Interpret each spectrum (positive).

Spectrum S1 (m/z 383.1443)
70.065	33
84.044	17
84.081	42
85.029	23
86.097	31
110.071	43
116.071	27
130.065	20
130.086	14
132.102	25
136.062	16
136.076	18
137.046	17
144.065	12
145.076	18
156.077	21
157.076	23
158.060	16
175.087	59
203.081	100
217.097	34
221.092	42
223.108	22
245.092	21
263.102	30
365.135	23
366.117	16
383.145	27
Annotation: Ion formula probably C17H23N2O8+. Estimated probability 0.50. Observed at 27 s.
Assigned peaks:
- 70.065 = C4H8N+
- 84.044 = C4H6NO+
- 84.081 = C5H10N+
- 85.029 = C4H5O2+
- 86.097 = C5H12N+
- 116.071 = C5H10NO2+
- 130.065 = C9H8N+
- 130.086 = C6H12NO2+
- 132.102 = C6H14NO2+
- 136.076 = C8H10NO+
- 144.065 = C6H10NO3+
- 145.076 = C9H9N2+
- 157.076 = C10H9N2+
- 158.060 = C10H8NO+
- 175.087 = C10H11N2O+
- 203.081 = C11H11N2O2+
- 217.097 = C12H13N2O2+
- 221.092 = C11H13N2O3+
- 223.108 = C11H15N2O3+
- 245.092 = C13H13N2O3+
- 263.102 = C13H15N2O4+
- 365.135 = C17H21N2O7+ loss of H2O
- 366.117 = C17H20NO8+ loss of NH3
- 383.145 = C17H23N2O8+ (precursor)

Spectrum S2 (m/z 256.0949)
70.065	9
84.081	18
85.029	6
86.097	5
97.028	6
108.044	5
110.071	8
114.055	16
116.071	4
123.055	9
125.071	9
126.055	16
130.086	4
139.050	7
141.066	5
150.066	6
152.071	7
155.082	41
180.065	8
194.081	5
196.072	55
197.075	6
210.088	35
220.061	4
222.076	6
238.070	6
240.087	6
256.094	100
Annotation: C10H14N3O5+; most likely C10H13N3O5 as [M+H]+. No structure assigned. Estimated probability 0.80. Observed at 24 s.
Assigned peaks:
- 70.065 = C4H8N+
- 84.081 = C5H10N+
- 85.029 = C4H5O2+
- 97.028 = C5H5O2+
- 108.044 = C6H6NO+
- 110.071 = C5H8N3+
- 114.055 = C5H8NO2+
- 116.071 = C5H10NO2+
- 123.055 = C6H7N2O+
- 125.071 = C6H9N2O+
- 126.055 = C6H8NO2+
- 130.086 = C6H12NO2+
- 139.050 = C6H7N2O2+
- 141.066 = C6H9N2O2+
- 150.066 = C7H8N3O+
- 152.071 = C8H10NO2+
- 155.082 = C7H11N2O2+
- 180.065 = C9H10NO3+ loss of CH4N2O2
- 196.072 = C8H10N3O3+ loss of C2H4O2
- 210.088 = C9H12N3O3+ loss of CH2O2
- 256.094 = C10H14N3O5+ (precursor)

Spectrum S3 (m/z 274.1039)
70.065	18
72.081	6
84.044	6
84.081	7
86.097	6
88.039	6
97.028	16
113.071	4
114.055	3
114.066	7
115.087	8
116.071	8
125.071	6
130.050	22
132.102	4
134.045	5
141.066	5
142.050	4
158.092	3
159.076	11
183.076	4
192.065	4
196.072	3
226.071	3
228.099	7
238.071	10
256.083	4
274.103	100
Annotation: C10H16N3O6+; most likely C10H15N3O6 as [M+H]+. No structure assigned. Estimated probability 0.78. Observed at 24 s.
Assigned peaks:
- 70.065 = C4H8N+
- 72.081 = C4H10N+
- 84.044 = C4H6NO+
- 84.081 = C5H10N+
- 86.097 = C5H12N+
- 88.039 = C3H6NO2+
- 97.028 = C5H5O2+
- 113.071 = C5H9N2O+
- 114.055 = C5H8NO2+
- 114.066 = C4H8N3O+
- 115.087 = C5H11N2O+
- 116.071 = C5H10NO2+
- 125.071 = C6H9N2O+
- 130.050 = C5H8NO3+
- 132.102 = C6H14NO2+
- 134.045 = C4H8NO4+
- 141.066 = C6H9N2O2+
- 142.050 = C6H8NO3+
- 158.092 = C6H12N3O2+
- 159.076 = C6H11N2O3+
- 183.076 = C8H11N2O3+ loss of C2H5NO3
- 196.072 = C8H10N3O3+ loss of C2H6O3
- 228.099 = C9H14N3O4+ loss of CH2O2
- 274.103 = C10H16N3O6+ (precursor)

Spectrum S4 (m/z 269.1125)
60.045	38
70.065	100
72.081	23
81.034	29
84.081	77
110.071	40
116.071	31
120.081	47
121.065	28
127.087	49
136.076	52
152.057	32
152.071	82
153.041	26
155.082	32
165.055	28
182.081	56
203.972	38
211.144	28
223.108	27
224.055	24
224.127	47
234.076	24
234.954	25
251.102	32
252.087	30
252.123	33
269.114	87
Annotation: Likely Ser-Tyr, NC(CO)C(=O)NC(Cc1ccc(O)cc1)C(=O)O or a close isomer (C12H16N2O5, [M+H]+). Likely class: Carboxylic acids and derivatives. Estimated probability 0.85. Observed at 30 s.
Chance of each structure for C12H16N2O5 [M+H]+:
- Ser-Tyr, NC(CO)C(=O)NC(Cc1ccc(O)cc1)C(=O)O (0.39)
- not listed (0.61)
Assigned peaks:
- 60.045 = C2H6NO+
- 70.065 = C4H8N+
- 72.081 = C4H10N+
- 81.034 = C5H5O+
- 84.081 = C5H10N+
- 116.071 = C5H10NO2+
- 120.081 = C8H10N+
- 121.065 = C8H9O+
- 127.087 = C6H11N2O+
- 136.076 = C8H10NO+
- 152.071 = C8H10NO2+
- 153.041 = C7H7NO3+•
- 155.082 = C7H11N2O2+
- 165.055 = C9H9O3+
- 182.081 = C9H12NO3+ loss of C3H5NO2
- 223.108 = C11H15N2O3+ loss of CH2O2
- 224.055 = C10H10NO5+ loss of C2H7N
- 234.076 = C12H12NO4+ loss of H2O + NH3
- 251.102 = C12H15N2O4+ loss of H2O
- 252.087 = C12H14NO5+ loss of NH3
- 269.114 = C12H17N2O5+ (precursor)

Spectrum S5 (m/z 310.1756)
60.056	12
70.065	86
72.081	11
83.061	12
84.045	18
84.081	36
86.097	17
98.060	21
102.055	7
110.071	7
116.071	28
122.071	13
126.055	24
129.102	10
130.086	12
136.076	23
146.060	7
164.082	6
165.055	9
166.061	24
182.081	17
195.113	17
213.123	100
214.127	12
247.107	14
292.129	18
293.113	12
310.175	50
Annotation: [M+H]+ of C15H23N3O4; a weak lead is Pro-Pro-Pro, O=C(O)C1CCCN1C(=O)C1CCCN1C(=O)C1CCCN1 or something close to it. Likely class: Polypeptides. Estimated probability 0.70. Observed at 29 s.
Chance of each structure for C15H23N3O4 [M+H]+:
- Pro-Pro-Pro, O=C(O)C1CCCN1C(=O)C1CCCN1C(=O)C1CCCN1 (0.70)
- not listed (0.30)
Assigned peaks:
- 70.065 = C4H8N+
- 72.081 = C4H10N+
- 83.061 = C4H7N2+
- 84.045 = C4H6NO+
- 84.081 = C5H10N+
- 86.097 = C5H12N+
- 98.060 = C5H8NO+
- 102.055 = C4H8NO2+
- 110.071 = C5H8N3+
- 116.071 = C5H10NO2+
- 122.071 = C6H8N3+
- 126.055 = C6H8NO2+
- 129.102 = C6H13N2O+
- 130.086 = C6H12NO2+
- 136.076 = C8H10NO+
- 146.060 = C9H8NO+
- 164.082 = C8H10N3O+
- 165.055 = C9H9O3+
- 166.061 = C7H8N3O2+
- 182.081 = C9H12NO3+
- 195.113 = C10H15N2O2+
- 213.123 = C10H17N2O3+ loss of C5H7NO
- 247.107 = C13H15N2O3+ loss of C2H9NO
- 310.175 = C15H24N3O4+ (precursor)

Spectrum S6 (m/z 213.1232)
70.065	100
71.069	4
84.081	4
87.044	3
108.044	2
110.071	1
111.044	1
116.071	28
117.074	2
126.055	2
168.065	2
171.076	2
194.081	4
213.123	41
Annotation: Likely Pro-Pro, O=C(O)C1CCCN1C(=O)C1CCCN1 or a close isomer (C10H16N2O3, [M+H]+). Likely class: Carboxylic acids and derivatives. Estimated probability 0.73. Observed at 23 s.
Chance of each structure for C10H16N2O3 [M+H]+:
- Pro-Pro, O=C(O)C1CCCN1C(=O)C1CCCN1 (0.73)
- not listed (0.27)
Assigned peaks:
- 70.065 = C4H8N+
- 116.071 = C5H10NO2+ loss of C5H7NO
- 213.123 = C10H17N2O3+ (precursor)

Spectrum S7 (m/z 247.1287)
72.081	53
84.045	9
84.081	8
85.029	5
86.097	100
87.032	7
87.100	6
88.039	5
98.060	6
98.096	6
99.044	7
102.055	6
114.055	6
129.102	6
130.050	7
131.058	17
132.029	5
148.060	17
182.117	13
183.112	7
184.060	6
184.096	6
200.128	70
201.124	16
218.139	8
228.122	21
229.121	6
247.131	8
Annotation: [M+H]+ of C10H18N2O5; a weak lead is aspartylleucine, CC(C)CC(NC(=O)C(N)CC(=O)O)C(=O)O or something close to it. Likely class: Carboxylic acids and derivatives. Estimated probability 0.57. Observed at 25 s.
Assigned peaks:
- 72.081 = C4H10N+
- 84.045 = C4H6NO+
- 84.081 = C5H10N+
- 85.029 = C4H5O2+
- 86.097 = C5H12N+
- 88.039 = C3H6NO2+
- 98.060 = C5H8NO+
- 98.096 = C6H12N+
- 99.044 = C5H7O2+
- 102.055 = C4H8NO2+
- 114.055 = C5H8NO2+
- 129.102 = C6H13N2O+
- 130.050 = C5H8NO3+
- 132.029 = C4H6NO4+
- 148.060 = C5H10NO4+ loss of C5H9NO
- 183.112 = C9H15N2O2+ loss of CH2O2 + H2O
- 184.060 = C8H10NO4+ loss of C2H9NO
- 184.096 = C9H14NO3+ loss of CH5NO2
- 201.124 = C9H17N2O3+ loss of CH2O2
- 247.131 = C10H19N2O5+ (precursor)

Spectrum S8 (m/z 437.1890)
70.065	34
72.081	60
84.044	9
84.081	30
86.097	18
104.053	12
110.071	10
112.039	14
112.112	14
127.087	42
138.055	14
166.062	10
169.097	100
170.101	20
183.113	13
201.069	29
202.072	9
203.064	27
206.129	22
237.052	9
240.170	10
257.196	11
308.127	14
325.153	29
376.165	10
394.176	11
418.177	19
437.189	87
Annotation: By mass alone: 112.112 C7H14N+, 112.039 C5H6NO2+, 86.097 C5H12N+, 84.081 C5H10N+, 84.044 C4H6NO+, 72.081 C4H10N+, 70.065 C4H8N+. Candidate ion formulas, none certain: C25H29N2O3S+ (score 0.34, explains 84%); C19H30N2NaO8+ (score 0.11, explains 84%). Observed at 28 s.

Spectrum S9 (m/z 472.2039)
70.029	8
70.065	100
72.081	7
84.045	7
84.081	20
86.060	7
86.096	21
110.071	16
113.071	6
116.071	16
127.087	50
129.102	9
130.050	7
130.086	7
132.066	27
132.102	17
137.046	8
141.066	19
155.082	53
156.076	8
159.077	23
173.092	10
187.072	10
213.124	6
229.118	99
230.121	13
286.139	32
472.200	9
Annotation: By mass alone: 141.066 C6H9N2O2+, 132.066 C5H10NO3+, 130.050 C5H8NO3+, 116.071 C5H10NO2+, 113.071 C5H9N2O+, 86.096 C5H12N+, 86.060 C4H8NO+, 84.081 C5H10N+, 84.045 C4H6NO+, 72.081 C4H10N+, 70.065 C4H8N+, 70.029 C3H4NO+. Observed at 26 s.

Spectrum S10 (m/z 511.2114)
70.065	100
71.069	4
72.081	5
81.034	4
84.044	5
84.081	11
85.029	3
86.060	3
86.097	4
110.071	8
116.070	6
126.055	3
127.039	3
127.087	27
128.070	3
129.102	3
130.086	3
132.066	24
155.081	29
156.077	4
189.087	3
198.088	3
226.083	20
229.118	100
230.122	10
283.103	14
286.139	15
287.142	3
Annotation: Ion formula probably C21H31N6O9+. Estimated probability 0.68. Observed at 30 s.
Assigned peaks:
- 70.065 = C4H8N+
- 72.081 = C4H10N+
- 84.044 = C4H6NO+
- 84.081 = C5H10N+
- 110.071 = C5H8N3+
- 116.070 = C5H10NO2+
- 127.087 = C6H11N2O+
- 132.066 = C5H10NO3+
- 155.081 = C7H11N2O2+
- 226.083 = C9H12N3O4+
- 286.139 = C12H20N3O5+

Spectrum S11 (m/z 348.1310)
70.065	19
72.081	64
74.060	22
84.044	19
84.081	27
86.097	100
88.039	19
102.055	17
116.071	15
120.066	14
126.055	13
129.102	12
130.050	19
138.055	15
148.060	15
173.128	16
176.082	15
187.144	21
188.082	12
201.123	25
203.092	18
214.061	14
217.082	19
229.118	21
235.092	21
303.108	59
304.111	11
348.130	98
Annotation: Ion formula probably C14H22NO9+. This scan alone may not settle the call. Estimated probability 0.65. Observed at 30 s.
Assigned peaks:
- 188.082 = C12H12O2+•
- 203.092 = C9H15O5+
- 303.108 = C13H19O8+ loss of CH3NO
- 348.130 = C14H22NO9+ (precursor)

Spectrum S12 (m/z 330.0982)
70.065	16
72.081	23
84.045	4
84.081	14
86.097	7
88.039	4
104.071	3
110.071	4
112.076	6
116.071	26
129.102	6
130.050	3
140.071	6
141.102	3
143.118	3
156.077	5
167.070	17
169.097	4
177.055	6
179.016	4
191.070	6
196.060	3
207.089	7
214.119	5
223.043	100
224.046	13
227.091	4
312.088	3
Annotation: By mass alone: 116.071 C5H10NO2+, 86.097 C5H12N+, 84.081 C5H10N+, 72.081 C4H10N+, 70.065 C4H8N+. Observed at 30 s.

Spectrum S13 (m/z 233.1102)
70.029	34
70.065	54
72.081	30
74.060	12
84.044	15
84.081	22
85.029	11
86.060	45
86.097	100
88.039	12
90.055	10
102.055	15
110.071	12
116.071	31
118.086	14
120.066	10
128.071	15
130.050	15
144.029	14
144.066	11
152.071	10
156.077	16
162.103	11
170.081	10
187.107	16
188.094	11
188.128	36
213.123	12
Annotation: By mass alone: 120.066 C4H10NO3+, 118.086 C5H12NO2+, 90.055 C3H8NO2+, 74.060 C3H8NO+, 72.081 C4H10N+, 70.065 C4H8N+. Observed at 26 s.

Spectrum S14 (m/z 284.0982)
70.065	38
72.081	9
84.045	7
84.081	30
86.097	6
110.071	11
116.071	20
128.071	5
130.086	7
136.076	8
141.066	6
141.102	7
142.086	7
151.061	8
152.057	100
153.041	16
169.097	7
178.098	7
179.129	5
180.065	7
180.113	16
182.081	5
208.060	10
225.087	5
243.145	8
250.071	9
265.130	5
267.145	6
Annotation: Ion formula probably C10H14N5O5+. This scan alone may not settle the call. Estimated probability 0.80. Observed at 27 s.
Chance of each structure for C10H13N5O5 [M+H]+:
- Guanosine, Nc1nc2c(ncn2C2OC(CO)C(O)C2O)c(=O)[nH]1 (0.17)
- not listed (0.83)
Assigned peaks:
- 70.065 = C4H8N+
- 72.081 = C4H10N+
- 84.045 = C4H6NO+
- 84.081 = C5H10N+
- 110.071 = C5H8N3+
- 116.071 = C5H10NO2+
- 128.071 = C6H10NO2+
- 130.086 = C6H12NO2+
- 136.076 = C8H10NO+
- 141.066 = C6H9N2O2+
- 141.102 = C7H13N2O+
- 142.086 = C7H12NO2+
- 151.061 = C6H7N4O+
- 152.057 = C5H6N5O+
- 153.041 = C5H5N4O2+
- 169.097 = C8H13N2O2+
- 178.098 = C9H12N3O+
- 180.113 = C9H14N3O+

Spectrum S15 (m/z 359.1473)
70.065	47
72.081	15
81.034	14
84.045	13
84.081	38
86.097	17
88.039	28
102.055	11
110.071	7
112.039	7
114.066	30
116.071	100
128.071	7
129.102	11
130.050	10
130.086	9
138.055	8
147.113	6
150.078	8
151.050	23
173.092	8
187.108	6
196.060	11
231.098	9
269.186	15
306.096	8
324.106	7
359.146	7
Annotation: By mass alone: 147.113 C6H15N2O2+, 130.050 C5H8NO3+, 116.071 C5H10NO2+, 112.039 C5H6NO2+, 102.055 C4H8NO2+, 88.039 C3H6NO2+, 86.097 C5H12N+, 84.081 C5H10N+, 84.045 C4H6NO+, 72.081 C4H10N+, 70.065 C4H8N+. Observed at 27 s.

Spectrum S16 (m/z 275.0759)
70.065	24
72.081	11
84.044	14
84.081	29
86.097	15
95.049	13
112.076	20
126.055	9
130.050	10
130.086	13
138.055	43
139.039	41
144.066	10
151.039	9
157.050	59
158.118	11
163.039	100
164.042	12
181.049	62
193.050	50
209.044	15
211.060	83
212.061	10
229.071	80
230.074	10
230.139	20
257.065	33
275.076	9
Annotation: C10H12N4NaO4+; most likely C10H12N4O4 as [M+Na]+. No structure assigned. This scan alone may not settle the call. Estimated probability 0.73. Observed at 31 s.
Chance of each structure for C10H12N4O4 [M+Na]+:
- Deoxyinosine, O=c1[nH]cnc2c1ncn2C1CC(O)C(CO)O1 (0.20)
- not listed (0.80)
Assigned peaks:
- 70.065 = C4H8N+
- 72.081 = C4H10N+
- 84.044 = C4H6NO+
- 84.081 = C5H10N+
- 95.049 = C6H7O+
- 112.076 = C6H10NO+
- 126.055 = C6H8NO2+
- 130.050 = C5H8NO3+
- 138.055 = C7H8NO2+
- 139.039 = C7H7O3+
- 144.066 = C6H10NO3+
- 151.039 = C8H7O3+
- 157.050 = C7H9O4+
- 211.060 = C9H8N4NaO+ loss of CH2O2 + H2O
- 229.071 = C9H10N4NaO2+ loss of CH2O2
- 257.065 = C10H10N4NaO3+ loss of H2O
- 275.076 = C10H12N4NaO4+ (precursor)

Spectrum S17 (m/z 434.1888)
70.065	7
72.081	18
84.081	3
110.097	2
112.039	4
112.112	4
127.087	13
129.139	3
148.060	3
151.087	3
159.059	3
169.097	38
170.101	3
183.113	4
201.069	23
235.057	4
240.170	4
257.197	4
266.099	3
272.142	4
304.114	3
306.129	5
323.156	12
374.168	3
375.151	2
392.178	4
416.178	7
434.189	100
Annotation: C17H32N5O4S2+; most likely C17H31N5O4S2 as [M+H]+. No structure assigned. Likely class: Carboxylic acids and derivatives. Estimated probability 0.87. Observed at 27 s.
Assigned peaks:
- 70.065 = C4H8N+
- 72.081 = C4H10N+
- 84.081 = C5H10N+
- 110.097 = C7H12N+
- 112.039 = C5H6NO2+
- 112.112 = C7H14N+
- 127.087 = C6H11N2O+
- 129.139 = C7H17N2+
- 148.060 = C5H10NO4+
- 151.087 = C8H11N2O+
- 159.059 = C6H11N2OS+
- 169.097 = C8H13N2O2+
- 183.113 = C9H15N2O2+
- 240.170 = C12H22N3O2+
- 257.197 = C12H25N4O2+
- 266.099 = C9H20N3O2S2+
- 272.142 = C12H22N3O2S+
- 304.114 = C12H22N3O2S2+
- 306.129 = C12H24N3O2S2+
- 323.156 = C12H27N4O2S2+
- 374.168 = C15H28N5O2S2+ loss of C2H4O2
- 375.151 = C15H27N4O3S2+ loss of C2H5NO
- 392.178 = C15H30N5O3S2+ loss of C2H2O
- 416.178 = C17H30N5O3S2+ loss of H2O
- 434.189 = C17H32N5O4S2+ (precursor)

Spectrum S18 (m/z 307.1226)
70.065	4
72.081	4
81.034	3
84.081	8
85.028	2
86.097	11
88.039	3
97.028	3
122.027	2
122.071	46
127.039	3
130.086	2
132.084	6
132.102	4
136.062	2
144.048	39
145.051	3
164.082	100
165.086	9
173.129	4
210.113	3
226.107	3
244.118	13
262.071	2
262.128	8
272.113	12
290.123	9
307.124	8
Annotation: C14H19N4O2S+; most likely C14H19N4O2S as [M]+. No structure assigned. Estimated probability 0.87. Observed at 27 s.
Chance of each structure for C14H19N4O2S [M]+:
- CC(=O)Nc1nc(C)ncc1C[n+]1csc(CCO)c1C (in silico) (0.16)
- CC(=O)OCCc1sc[n+](Cc2cnc(C)nc2N)c1C (0.08)
- CC(=O)Nc1ccc(C[n+]2csc(CCO)c2C)c(N)n1 (0.05)
- not listed (0.71)
Assigned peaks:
- 84.081 = C5H10N+
- 86.097 = C5H12N+
- 122.071 = C6H8N3+
- 132.084 = C6H14NS+
- 132.102 = C6H14NO2+
- 144.048 = C6H10NOS+
- 164.082 = C8H10N3O+
- 307.124 = C14H19N4O2S+ (precursor)

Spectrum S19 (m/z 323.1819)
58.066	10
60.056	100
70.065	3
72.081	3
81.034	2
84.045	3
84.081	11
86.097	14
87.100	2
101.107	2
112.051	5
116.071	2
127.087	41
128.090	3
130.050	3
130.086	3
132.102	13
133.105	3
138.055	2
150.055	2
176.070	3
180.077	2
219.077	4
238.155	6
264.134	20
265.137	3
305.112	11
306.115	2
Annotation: By mass alone: 86.097 C5H12N+, 84.081 C5H10N+, 58.066 C3H8N+. Observed at 24 s.

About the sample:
Sample origin: Mus musculus
Acquired on: Q Exactive
Preparation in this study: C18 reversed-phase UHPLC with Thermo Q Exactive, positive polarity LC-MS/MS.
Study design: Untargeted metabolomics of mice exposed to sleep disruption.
Strain: C57BL/6N
Method: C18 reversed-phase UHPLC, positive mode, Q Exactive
Treatment: sleep disruption (group not specified)
Project: ONR MouseStudy
MassIVE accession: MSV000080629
